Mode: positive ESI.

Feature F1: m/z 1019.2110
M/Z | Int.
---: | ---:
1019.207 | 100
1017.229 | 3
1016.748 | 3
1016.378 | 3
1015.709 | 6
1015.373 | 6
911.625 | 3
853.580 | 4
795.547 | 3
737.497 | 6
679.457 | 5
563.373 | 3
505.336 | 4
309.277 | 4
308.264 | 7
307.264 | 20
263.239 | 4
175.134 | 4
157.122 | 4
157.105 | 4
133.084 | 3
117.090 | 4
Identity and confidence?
Small ions: 157.122 C9H17O2+. No formula scored well. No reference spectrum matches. Observed at 11.9 min.

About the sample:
Source given for the study: food metagenome
MS platform: maXis
Run details: method: C18 reverse phase, positive ESI, maXis Impact HD; extract: ethanol-water; material: food
Project: GFOP - Food - Plate1-26;28
